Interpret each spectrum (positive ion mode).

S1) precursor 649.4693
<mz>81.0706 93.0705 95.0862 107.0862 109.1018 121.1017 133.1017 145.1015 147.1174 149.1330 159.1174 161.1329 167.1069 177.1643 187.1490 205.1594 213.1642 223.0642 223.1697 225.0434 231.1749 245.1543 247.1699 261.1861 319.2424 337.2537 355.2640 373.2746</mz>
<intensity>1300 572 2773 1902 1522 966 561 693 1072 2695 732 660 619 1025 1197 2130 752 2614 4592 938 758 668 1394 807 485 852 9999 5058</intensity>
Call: Ion C38H65O8+, likely [M+H]+ of C38H64O8; structure open. Estimated probability 0.88. Retention 15.4 min.
Ranked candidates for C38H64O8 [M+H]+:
- CC(CCC(=O)O)C1CCC2C3C(O)CC4CC(OC(=O)CCCCCCCCCCCCC(=O)O)CCC4(C)C3CC(O)C12C (in silico), p=15%
- none of these, p=85%
Peaks:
- 373.2746 C24H37O3+
- 355.2640 C24H35O2+
- 337.2537 C24H33O+
- 319.2424 C24H31+
- 261.1861 C17H25O2+
- 247.1699 C16H23O2+
- 245.1543 C16H21O2+
- 231.1749 C16H23O+
- 223.1697 C14H23O2+
- 213.1642 C16H21+
- 205.1594 C14H21O+
- 187.1490 C14H19+
- 177.1643 C13H21+
- 167.1069 C10H15O2+
- 161.1329 C12H17+
- 159.1174 C12H15+
- 149.1330 C11H17+
- 147.1174 C11H15+
- 145.1015 C11H13+
- 133.1017 C10H13+
- 121.1017 C9H13+
- 109.1018 C8H13+
- 107.0862 C8H11+
- 95.0862 C7H11+
- 93.0705 C7H9+
- 81.0706 C6H9+

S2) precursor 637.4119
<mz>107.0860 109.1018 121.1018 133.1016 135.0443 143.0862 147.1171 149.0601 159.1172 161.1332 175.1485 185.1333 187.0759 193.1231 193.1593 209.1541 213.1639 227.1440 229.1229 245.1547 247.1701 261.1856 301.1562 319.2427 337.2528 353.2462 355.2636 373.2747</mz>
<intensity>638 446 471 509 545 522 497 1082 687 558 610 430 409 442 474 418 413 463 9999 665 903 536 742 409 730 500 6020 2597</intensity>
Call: Ranked ion formulas (unconfirmed): C39H57O7+, score 0.68. The first would be C39H56O7 as [M+H]+. If C39H57O7+: fragments: 373.2747 C24H37O3+, 355.2636 C24H35O2+, 337.2528 C24H33O+, 319.2427 C24H31+, 261.1856 C17H25O2+, 247.1701 C16H23O2+, 245.1547 C16H21O2+, 229.1229 C15H17O2+, 227.1440 C16H19O+, 213.1639 C16H21+, 209.1541 C13H21O2+, 193.1593 C13H21O+, 193.1231 C12H17O2+, 187.0759 C12H11O2+, 185.1333 C14H17+, 175.1485 C13H19+, 161.1332 C12H17+, 159.1172 C12H15+, 149.0601 C9H9O2+, 147.1171 C11H15+, 143.0862 C11H11+, 135.0443 C8H7O2+, 133.1016 C10H13+, 121.1018 C9H13+, 109.1018 C8H13+, 107.0860 C8H11+. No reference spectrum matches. Retention 15.4 min.

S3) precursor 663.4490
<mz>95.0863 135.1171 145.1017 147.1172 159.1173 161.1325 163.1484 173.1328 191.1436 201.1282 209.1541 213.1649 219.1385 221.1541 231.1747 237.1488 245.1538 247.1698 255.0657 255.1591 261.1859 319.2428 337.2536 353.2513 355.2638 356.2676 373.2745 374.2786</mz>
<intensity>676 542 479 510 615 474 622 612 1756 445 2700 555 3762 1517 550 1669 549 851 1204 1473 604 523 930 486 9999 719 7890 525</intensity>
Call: Ranked ion formulas (unconfirmed): C38H63O9+, score 0.79. The first would be C38H62O9 as [M+H]+. If C38H63O9+: fragment formulas: 373.2745 C24H37O3+, 355.2638 C24H35O2+, 337.2536 C24H33O+, 319.2428 C24H31+, 261.1859 C17H25O2+, 255.0657 C15H11O4+, 247.1698 C16H23O2+, 245.1538 C16H21O2+, 237.1488 C14H21O3+, 231.1747 C16H23O+, 221.1541 C14H21O2+, 219.1385 C14H19O2+, 213.1649 C16H21+, 209.1541 C13H21O2+, 201.1282 C14H17O+, 191.1436 C13H19O+, 173.1328 C13H17+, 163.1484 C12H19+, 161.1325 C12H17+, 159.1173 C12H15+, 147.1172 C11H15+, 145.1017 C11H13+, 135.1171 C10H15+, 95.0863 C7H11+. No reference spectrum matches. Retention 15.4 min.

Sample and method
Source given for the study: C57BL/6
Acquired on: Q-Exactive
Study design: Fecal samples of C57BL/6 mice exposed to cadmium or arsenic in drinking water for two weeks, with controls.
Method: nanoLC Q-Exactive positive DDA
Study: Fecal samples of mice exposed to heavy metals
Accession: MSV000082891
